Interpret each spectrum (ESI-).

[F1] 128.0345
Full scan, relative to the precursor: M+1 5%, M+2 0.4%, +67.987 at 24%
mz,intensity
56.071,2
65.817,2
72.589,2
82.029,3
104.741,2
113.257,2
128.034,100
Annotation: Composition C5H6NO3-; not identified further. Observed at 2.5 min. Energy setting: 57.

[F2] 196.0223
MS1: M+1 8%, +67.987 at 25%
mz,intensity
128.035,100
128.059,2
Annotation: Tentatively Pyroglutamic acid, O=C1CCC(C(=O)O)N1 (C5H7NO3, [M-H+HCOONa]-). Another ion of the same compound would help confirm this. (p = 0.64). Observed at 2.5 min. Energy setting: 57.
Peak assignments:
- m/z 128.035 C5H6NO3-

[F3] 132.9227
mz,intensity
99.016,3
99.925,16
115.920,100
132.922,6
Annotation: Reads as iron adduct ion (FeCHO4-). A better scan would help confirm this. (p = 0.91). Observed at 2.5 min. Energy setting: 57.

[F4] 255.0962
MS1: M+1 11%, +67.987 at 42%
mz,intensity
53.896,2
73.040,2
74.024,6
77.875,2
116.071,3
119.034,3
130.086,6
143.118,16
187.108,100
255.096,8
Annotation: Ion C9H16N2NaO5-, likely [M-H+HCOONa]- of C8H16N2O3; structure open. Class: Carboxylic acids and derivatives. Another ion of the same compound would help confirm this. (p = 0.85). Observed at 2.5 min. Energy setting: 57.
Peak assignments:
- m/z 74.024 C2H4NO2-
- m/z 130.086 C6H12NO2-
- m/z 143.118 C7H15N2O-
- m/z 187.108 C8H15N2O3-
- m/z 255.096 C9H16N2NaO5- (precursor)

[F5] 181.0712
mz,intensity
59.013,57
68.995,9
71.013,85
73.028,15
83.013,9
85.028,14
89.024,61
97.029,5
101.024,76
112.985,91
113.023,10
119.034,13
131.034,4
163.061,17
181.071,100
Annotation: Likely Mannitol, OCC(O)C(O)C(O)C(O)CO or a close isomer (C6H14O6, [M-H]-). Class: Organooxygen compounds. (p = 0.83) The spectrum may be mixed. Observed at 2.6 min. Energy setting: 57.
Peak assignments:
- m/z 59.013 C2H3O2-
- m/z 71.013 C3H3O2-
- m/z 73.028 C3H5O2-
- m/z 83.013 C4H3O2-
- m/z 85.028 C4H5O2-
- m/z 89.024 C3H5O3-
- m/z 97.029 C5H5O2-
- m/z 101.024 C4H5O3-
- m/z 113.023 C5H5O3-
- m/z 119.034 C4H7O4-
- m/z 131.034 C5H7O4-
- m/z 163.061 C6H11O5-
- m/z 181.071 C6H13O6- (precursor)
Candidates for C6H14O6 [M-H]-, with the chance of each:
- 83% Mannitol, OCC(O)C(O)C(O)C(O)CO
- 17% other

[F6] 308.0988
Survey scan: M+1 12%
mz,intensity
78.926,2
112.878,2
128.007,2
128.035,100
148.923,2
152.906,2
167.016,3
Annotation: Ion formula probably C11H18NO9-. (p = 0.63). Observed at 2.6 min. Energy setting: 57.
Peak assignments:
- m/z 128.035 C5H6NO3-
Candidates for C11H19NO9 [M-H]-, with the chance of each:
- 42% NC(CCC(=O)OC1OC(CO)C(O)C(O)C1O)C(=O)O
- 58% other

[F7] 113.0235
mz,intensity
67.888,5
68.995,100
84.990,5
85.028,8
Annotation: Composition C5H5O3-; not identified further. Possibly formed in the source. Some main peaks are unassigned, so the spectrum may be mixed. The spectrum may be mixed. Observed at 2.6 min. Energy setting: 57.

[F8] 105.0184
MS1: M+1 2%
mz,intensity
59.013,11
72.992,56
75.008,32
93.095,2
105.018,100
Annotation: Ion formula probably C3H5O4-. (p = 0.85). Observed at 2.6 min. Energy setting: 57.
Peak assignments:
- m/z 59.013 C2H3O2-
- m/z 72.992 C2HO3-
- m/z 75.008 C2H3O3-
- m/z 105.018 C3H5O4- (precursor)

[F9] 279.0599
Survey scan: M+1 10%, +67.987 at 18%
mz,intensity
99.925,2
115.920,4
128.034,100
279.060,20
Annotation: [M+Na-2H]- of C10H14N2O6; a weak lead is PyroGlu-Glu, O=C(O)CCC(NC(=O)C1CCC(=O)N1)C(=O)O or something close to it. Class: Carboxylic acids and derivatives. Another ion of the same compound would help confirm this. (p = 0.65). Observed at 2.6 min. Energy setting: 57.
Peak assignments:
- m/z 128.034 C5H6NO3-
- m/z 279.060 C10H12N2NaO6- (precursor)

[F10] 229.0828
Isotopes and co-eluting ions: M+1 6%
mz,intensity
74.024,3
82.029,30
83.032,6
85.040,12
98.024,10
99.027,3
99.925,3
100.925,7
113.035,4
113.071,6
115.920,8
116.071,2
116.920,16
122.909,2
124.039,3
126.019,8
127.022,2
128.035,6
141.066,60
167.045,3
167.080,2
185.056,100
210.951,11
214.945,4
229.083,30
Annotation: Likely CC(O)C(NC(=O)C1CCC(=O)N1)C(=O)O or a close isomer (C9H14N2O5, [M-H]-). Class: Carboxylic acids and derivatives. (p = 0.70). Observed at 2.6 min. Energy setting: 57.
Peak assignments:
- m/z 82.029 C4H4NO-
- m/z 85.040 C3H5N2O-
- m/z 98.024 C4H4NO2-
- m/z 113.035 C4H5N2O2-
- m/z 113.071 C5H9N2O-
- m/z 126.019 C5H4NO3-
- m/z 128.035 C5H6NO3-
- m/z 141.066 C6H9N2O2-
- m/z 185.056 C7H9N2O4-
- m/z 229.083 C9H13N2O5- (precursor)
Candidates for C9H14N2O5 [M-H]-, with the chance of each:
- 70% CC(O)C(NC(=O)C1CCC(=O)N1)C(=O)O
- 30% other

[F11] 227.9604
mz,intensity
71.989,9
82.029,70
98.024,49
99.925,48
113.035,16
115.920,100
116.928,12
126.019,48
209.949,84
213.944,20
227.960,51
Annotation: Reads as inorganic or metal-containing ion. (p = 0.80). Observed at 2.6 min. Energy setting: 57.

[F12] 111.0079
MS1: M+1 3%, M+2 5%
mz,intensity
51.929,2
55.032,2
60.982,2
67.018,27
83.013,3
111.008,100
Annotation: Ion formula probably C5H3O3-. (p = 0.72). Observed at 2.6 min. Energy setting: 57.
Peak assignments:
- m/z 67.018 C4H3O-
- m/z 83.013 C4H3O2-
- m/z 111.008 C5H3O3- (precursor)
Candidates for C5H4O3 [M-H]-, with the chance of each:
- 17% 2-Furoic acid, O=C(O)c1ccco1
- 4% Itaconic anhydride, C=C1CC(=O)OC1=O
- 4% 4-hydroxycyclopent-4-ene-1,3-dione, O=C1C=C(O)C(=O)C1
- 3% 3-Furoic acid, O=C(O)c1ccoc1
- 72% other

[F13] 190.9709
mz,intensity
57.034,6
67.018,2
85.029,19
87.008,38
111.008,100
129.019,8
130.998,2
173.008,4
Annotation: Formula: undetermined. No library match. The spectrum may be mixed. Observed at 2.6 min. Energy setting: 57.

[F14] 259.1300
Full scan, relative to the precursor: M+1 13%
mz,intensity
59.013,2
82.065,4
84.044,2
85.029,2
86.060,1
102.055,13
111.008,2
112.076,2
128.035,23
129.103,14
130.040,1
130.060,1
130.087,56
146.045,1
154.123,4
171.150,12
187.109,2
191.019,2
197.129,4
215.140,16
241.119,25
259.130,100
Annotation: [M-H]- of C11H20N2O5; a weak lead is Leu-Glu, CC(C)CC(N)C(=O)NC(CCC(=O)O)C(=O)O or something close to it. Class: Carboxylic acids and derivatives. (p = 0.69). Observed at 2.6 min. Energy setting: 57.
Peak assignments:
- m/z 82.065 C5H8N-
- m/z 84.044 C4H6NO-
- m/z 102.055 C4H8NO2-
- m/z 128.035 C5H6NO3-
- m/z 129.103 C6H13N2O-
- m/z 130.087 C6H12NO2-
- m/z 154.123 C9H16NO-
- m/z 171.150 C9H19N2O-
- m/z 197.129 C10H17N2O2-
- m/z 215.140 C10H19N2O3-
- m/z 241.119 C11H17N2O4-
- m/z 259.130 C11H19N2O5- (precursor)
Candidates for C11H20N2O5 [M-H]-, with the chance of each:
- 10% Leu-Glu, CC(C)CC(N)C(=O)NC(CCC(=O)O)C(=O)O
- 7% Isoleucylglutamate, CCC(C)C(N)C(=O)NC(CCC(=O)O)C(=O)O
- 83% other

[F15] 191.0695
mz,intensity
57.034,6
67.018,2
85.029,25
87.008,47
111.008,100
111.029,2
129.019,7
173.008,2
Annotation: Candidate ion formulas, none certain: C11H11O3- (score 0.65, explains 80%). Top candidate: [M-H]- of C11H12O3. Assuming C11H11O3-: main product ions: 111.008 C5H3O3-, 87.008 C3H3O3-, 85.029 C4H5O2-, 57.034 C3H5O-. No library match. The spectrum may be mixed. Observed at 2.6 min. Energy setting: 57.

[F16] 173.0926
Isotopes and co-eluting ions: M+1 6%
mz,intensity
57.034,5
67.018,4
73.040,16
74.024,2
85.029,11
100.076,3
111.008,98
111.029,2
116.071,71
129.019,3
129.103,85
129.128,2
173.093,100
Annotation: [M-H]- of C7H14N2O3; a weak lead is Gly-Val, CC(C)C(NC(=O)CN)C(=O)O or something close to it. Class: Carboxylic acids and derivatives. (p = 0.69). Observed at 2.6 min. Energy setting: 57.
Peak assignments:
- m/z 57.034 C3H5O-
- m/z 73.040 C2H5N2O-
- m/z 85.029 C4H5O2-
- m/z 116.071 C5H10NO2-
- m/z 129.103 C6H13N2O-
- m/z 173.093 C7H13N2O3- (precursor)
Candidates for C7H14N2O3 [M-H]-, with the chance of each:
- 69% Gly-Val, CC(C)C(NC(=O)CN)C(=O)O
- 4% Glycylnorvaline, CCCC(NC(=O)CN)C(=O)O
- 27% other

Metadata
Mass spectrometer: Thermo Q Exactive HF hybrid Orbitrap
Dose: 20 µM
Material: bacterial growth medium
Medium: Brain Heart Infusion
Run type: medium control
Treatment: Doxapramhydrochloride
This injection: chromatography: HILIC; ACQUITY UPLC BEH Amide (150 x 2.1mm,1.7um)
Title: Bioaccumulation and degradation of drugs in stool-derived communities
